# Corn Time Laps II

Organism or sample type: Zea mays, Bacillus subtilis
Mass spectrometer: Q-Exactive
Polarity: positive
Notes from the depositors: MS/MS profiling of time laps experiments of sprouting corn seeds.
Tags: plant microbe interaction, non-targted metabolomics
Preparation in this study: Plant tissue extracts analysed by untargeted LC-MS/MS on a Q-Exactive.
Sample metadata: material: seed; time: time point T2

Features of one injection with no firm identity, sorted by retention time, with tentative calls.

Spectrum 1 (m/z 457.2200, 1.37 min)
373.176[100] = C20H25N2O5+ | 164.107[29] = C10H14NO+ | 421.197[23] = C21H29N2O7+ | 260.091[18] | 86.097[17] = C5H12N+ | 230.139[13] = C11H20NO4+ | 403.186[13] = C21H27N2O6+ | 196.133[9] = C11H18NO2+ | 295.165[7] = C15H23N2O4+ | 212.128[6] = C11H18NO3+ | 327.170[6] = C19H23N2O3+ | 136.076[6] = C8H10NO+ | 194.117[6] = C11H16NO2+ | 81.034[5] = C5H5O+
What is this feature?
Likely formula C21H32N2O9 ([M+H]+, ion C21H33N2O9+). Class: Carboxylic acids and derivatives.

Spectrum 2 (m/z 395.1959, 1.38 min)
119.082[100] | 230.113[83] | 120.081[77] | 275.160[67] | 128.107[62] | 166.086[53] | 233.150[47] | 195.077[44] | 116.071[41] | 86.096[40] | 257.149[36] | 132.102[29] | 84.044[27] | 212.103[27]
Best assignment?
Fragments with one fitting formula: 120.081 C8H10N+, 119.082 C4H11N2O2+, 116.071 C5H10NO2+, 86.096 C5H12N+, 84.044 C4H6NO+. Commonly read as 120.081 (phenylalanine immonium), 86.096 (leucine or isoleucine immonium), 84.044 (glutamate or glutamine fragment), though other structures fit. Candidate ion formulas, none certain: C15H31N4O6S+ (score 0.21, explains 93%).

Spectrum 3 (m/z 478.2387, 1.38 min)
394.197[100] = C19H28N3O6+ | 229.155[44] = C11H21N2O3+ | 235.108[40] = C12H15N2O3+ | 424.207[26] = C20H30N3O7+ | 442.218[24] = C20H32N3O8+ | 265.118[20] | 263.102[16] | 460.229[16] = C20H34N3O9+ | 204.087[15] = C8H14NO5+ | 364.187[11] = C18H26N3O5+ | 217.097[9] = C12H13N2O2+ | 205.097[9] = C11H13N2O2+ | 185.092[9] = C8H13N2O3+ | 157.097[9] = C7H13N2O2+
Which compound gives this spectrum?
Tentative composition C20H36N3O10+.
Structure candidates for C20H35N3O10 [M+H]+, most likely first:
- CC(C)CC(NC(=O)C1CCCN1C(=O)C(CO)NCC(=O)C(O)C(O)C(O)CO)C(=O)O (in silico) (0.06)
- CCC(C)C(NC(=O)C1CCCN1C(=O)C(CO)NCC(=O)C(O)C(O)C(O)CO)C(=O)O (in silico) (0.04)
- not listed (0.90)

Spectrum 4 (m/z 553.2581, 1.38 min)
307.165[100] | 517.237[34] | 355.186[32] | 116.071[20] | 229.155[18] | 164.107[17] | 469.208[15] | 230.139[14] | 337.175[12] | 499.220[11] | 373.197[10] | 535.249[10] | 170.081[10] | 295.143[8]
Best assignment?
Losses from the precursor: 2 H2O to 517.237, C12H20O10 to 229.155. Fragments with one fitting formula: 116.071 C5H10NO2+. Candidate ion formulas, none certain: C27H41N2O8S+ (score 0.13, explains 91%).

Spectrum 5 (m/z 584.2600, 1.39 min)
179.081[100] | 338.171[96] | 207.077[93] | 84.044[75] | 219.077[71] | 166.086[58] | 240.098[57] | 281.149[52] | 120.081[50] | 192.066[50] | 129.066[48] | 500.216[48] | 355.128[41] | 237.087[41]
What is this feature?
Fragments with one fitting formula: 129.066 C5H9N2O2+, 120.081 C8H10N+, 84.044 C4H6NO+. Commonly read as 120.081 (phenylalanine immonium), 84.044 (glutamate or glutamine fragment), though other structures fit.

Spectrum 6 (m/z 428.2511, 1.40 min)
187.108[100] = C8H15N2O3+ | 229.155[84] = C11H21N2O3+ | 101.071[25] = C4H9N2O+ | 214.155[22] = C10H20N3O2+ | 196.145[21] = C10H18N3O+ | 197.128[20] = C10H17N2O2+ | 84.045[18] = C4H6NO+ | 86.096[18] = C5H12N+ | 344.170[17] = C14H24N4O6+• | 154.098[15] = C7H12N3O+ | 224.140[13] = C11H18N3O2+ | 182.093[12] = C8H12N3O2+ | 157.134[11] = C8H17N2O+ | 226.119[11] = C10H16N3O3+
What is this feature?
Tentative composition C19H34N5O6+.

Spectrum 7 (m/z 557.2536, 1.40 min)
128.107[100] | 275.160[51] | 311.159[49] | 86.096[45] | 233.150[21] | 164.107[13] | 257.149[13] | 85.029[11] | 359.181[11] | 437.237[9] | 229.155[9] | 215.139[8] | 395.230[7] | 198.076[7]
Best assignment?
Losses from the precursor: C12H20O10 to 233.150. Fragments with one fitting formula: 86.096 C5H12N+, 85.029 C4H5O2+. Commonly read as 86.096 (leucine or isoleucine immonium), though other structures fit.

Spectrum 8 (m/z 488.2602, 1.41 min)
404.218[100] = C21H30N3O5+ | 230.139[96] = C11H20NO4+ | 452.239[89] = C22H34N3O7+ | 309.180[81] = C16H25N2O4+ | 261.159[77] = C15H21N2O2+ | 213.123[72] = C10H17N2O3+ | 212.128[47] = C11H18NO3+ | 291.169[47] = C16H23N2O3+ | 434.228[44] = C22H32N3O6+ | 194.117[40] = C11H16NO2+ | 164.107[31] = C10H14NO+ | 289.154[22] | 337.175[14] = C17H25N2O5+ | 116.071[13] = C5H10NO2+
What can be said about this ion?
Likely formula C22H37N3O9 ([M+H]+, ion C22H38N3O9+).
Structure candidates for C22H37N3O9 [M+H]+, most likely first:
- CC(C)CC(NCC(=O)C(O)C(O)C(O)CO)C(=O)N1CCCC1C(=O)N1CCCC1C(=O)O (in silico) (0.09)
- CCC(C)C(NCC(=O)C(O)C(O)C(O)CO)C(=O)N1CCCC1C(=O)N1CCCC1C(=O)O (in silico) (0.05)
- not listed (0.86)

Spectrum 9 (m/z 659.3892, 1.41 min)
449.251[100] = C21H33N6O5+ | 659.388[84] = C32H51N8O7+ (precursor) | 156.077[69] = C6H10N3O2+ | 312.191[36] = C15H26N3O4+ | 183.149[34] = C10H19N2O+ | 546.303[31] = C26H40N7O6+ | 126.055[26] = C6H8NO2+ | 86.096[26] = C5H12N+ | 98.060[23] = C5H8NO+ | 211.144[23] = C11H19N2O2+ | 195.113[21] = C10H15N2O2+ | 294.180[20] = C15H24N3O3+ | 352.198[19] = C16H26N5O4+ | 110.071[18] = C5H8N3+
Annotation?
Likely formula C32H50N8O7 ([M+H]+, ion C32H51N8O7+).
Structure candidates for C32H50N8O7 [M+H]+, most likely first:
- CC(C)CC(N)C(=O)N1CCCC1C(=O)N1CCCC1C(=O)N1CCCC1C(=O)NC(C(=O)NC(Cc1cnc[nH]1)C(=O)O)C(C)C (in silico) (0.08)
- CCC(C)C(N)C(=O)N1CCCC1C(=O)N1CCCC1C(=O)N1CCCC1C(=O)NC(C(=O)NC(Cc1cnc[nH]1)C(=O)O)C(C)C (in silico) (0.04)
- not listed (0.88)

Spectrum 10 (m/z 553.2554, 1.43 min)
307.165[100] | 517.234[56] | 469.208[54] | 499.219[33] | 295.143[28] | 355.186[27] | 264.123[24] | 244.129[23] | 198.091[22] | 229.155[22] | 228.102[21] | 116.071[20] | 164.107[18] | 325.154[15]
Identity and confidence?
Losses from the precursor: 2 H2O to 517.234. Fragments with one fitting formula: 116.071 C5H10NO2+. Candidate ion formulas, none certain: C30H37N2O8+ (score 0.10, explains 95%).

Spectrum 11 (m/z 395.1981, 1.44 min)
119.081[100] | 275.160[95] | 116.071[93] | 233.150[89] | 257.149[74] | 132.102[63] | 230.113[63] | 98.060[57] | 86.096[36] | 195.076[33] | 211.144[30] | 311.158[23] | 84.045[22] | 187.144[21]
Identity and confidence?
Fragments with one fitting formula: 119.081 C4H11N2O2+, 116.071 C5H10NO2+, 86.096 C5H12N+, 84.045 C4H6NO+. Commonly read as 86.096 (leucine or isoleucine immonium), 84.045 (glutamate or glutamine fragment), though other structures fit.

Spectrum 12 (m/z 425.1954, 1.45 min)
341.153[100] = C16H25N2O4S+ | 371.164[44] = C17H27N2O5S+ | 389.174[38] = C17H29N2O6S+ | 164.107[35] = C10H14NO+ | 86.096[27] = C5H12N+ | 228.069[24] = C10H14NO3S+ | 230.139[22] = C11H20NO4+ | 263.142[14] = C11H23N2O3S+ | 194.118[14] = C11H16NO2+ | 196.133[11] = C11H18NO2+ | 150.058[10] = C5H12NO2S+ | 212.128[10] = C11H18NO3+ | 407.185[10] = C17H31N2O7S+ | 276.090[10] = C11H18NO5S+
What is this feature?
Tentative composition C17H33N2O8S+.

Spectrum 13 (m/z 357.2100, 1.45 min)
116.071[100] = C5H10NO2+ | 196.144[61] = C10H18N3O+ | 197.128[60] = C10H17N2O2+ | 214.155[58] = C10H20N3O2+ | 224.139[34] = C11H18N3O2+ | 86.096[24] = C5H12N+ | 242.150[22] = C11H20N3O3+ | 339.203[20] = C16H27N4O4+ | 129.066[18] = C5H9N2O2+ | 84.044[16] = C4H6NO+ | 187.108[13] = C8H15N2O3+ | 141.066[13] = C6H9N2O2+ | 83.060[11] = C4H7N2+ | 169.134[8] = C9H17N2O+
Which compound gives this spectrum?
Likely formula C16H28N4O5 ([M+H]+, ion C16H29N4O5+).

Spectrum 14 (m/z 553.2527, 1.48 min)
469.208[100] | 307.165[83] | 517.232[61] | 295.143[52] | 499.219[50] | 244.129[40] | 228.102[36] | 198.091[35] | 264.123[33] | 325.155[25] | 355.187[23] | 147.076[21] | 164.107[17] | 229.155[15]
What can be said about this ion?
Losses from the precursor: 2 H2O to 517.232. Fragments with one fitting formula: 147.076 C5H11N2O3+. Candidate ion formulas, none certain: C30H37N2O8+ (score 0.16, explains 94%); C28H38N2NaO8+ (score 0.08, explains 100%).

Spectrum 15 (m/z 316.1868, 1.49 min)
116.071[100] = C5H10NO2+ | 173.128[62] = C8H17N2O2+ | 86.096[28] = C5H12N+ | 201.123[10] = C9H17N2O3+ | 157.097[7] = C7H13N2O2+ | 229.155[7] = C11H21N2O3+ | 199.180[6] = C11H23N2O+ | 87.055[6] = C3H7N2O+ | 185.092[5] = C8H13N2O3+ | 128.107[3] | 316.186[3] = C14H26N3O5+ (precursor)
Best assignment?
Likely formula C14H25N3O5 ([M+H]+, ion C14H26N3O5+).
Structure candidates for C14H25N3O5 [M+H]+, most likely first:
- Ser-Ile-Pro, CCC(C)C(NC(=O)C(N)CO)C(=O)N1CCCC1C(=O)O (0.22)
- Ser-Leu-Pro, CC(C)CC(NC(=O)C(N)CO)C(=O)N1CCCC1C(=O)O (0.17)
- not listed (0.61)
